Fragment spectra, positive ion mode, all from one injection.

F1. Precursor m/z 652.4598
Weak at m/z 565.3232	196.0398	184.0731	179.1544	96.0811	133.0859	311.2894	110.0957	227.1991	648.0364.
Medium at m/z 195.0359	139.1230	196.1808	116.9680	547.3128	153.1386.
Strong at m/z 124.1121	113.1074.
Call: Small ions: 153.1386 C9H17N2+, 139.1230 C8H15N2+, 124.1121 C8H14N+, 113.1074 C6H13N2+. No formula scored well. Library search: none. Retention 1887 s.

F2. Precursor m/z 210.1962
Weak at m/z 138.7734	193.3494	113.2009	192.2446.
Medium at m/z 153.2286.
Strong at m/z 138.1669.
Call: The ion is C12H24N3+. A better scan would help confirm this. Much of the strong signal is not assigned to this ion. Retention 1891 s.

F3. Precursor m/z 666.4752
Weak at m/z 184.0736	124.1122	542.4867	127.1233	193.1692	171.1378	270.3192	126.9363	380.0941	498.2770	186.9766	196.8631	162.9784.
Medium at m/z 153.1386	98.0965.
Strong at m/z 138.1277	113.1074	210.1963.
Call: Small ions: 153.1386 C9H17N2+, 138.1277 C9H16N+, 124.1122 C8H14N+, 113.1074 C6H13N2+, 98.0965 C6H12N+. No formula scored well. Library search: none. Retention 1884 s.

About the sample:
Organism or sample type: Homo sapiens
Instrument: LTQ Orbitrap Velos
Material: primary human airway epithelial cells
Time: 0 h
Method: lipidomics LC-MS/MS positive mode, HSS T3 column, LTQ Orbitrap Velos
Treatment: mock infection
Study: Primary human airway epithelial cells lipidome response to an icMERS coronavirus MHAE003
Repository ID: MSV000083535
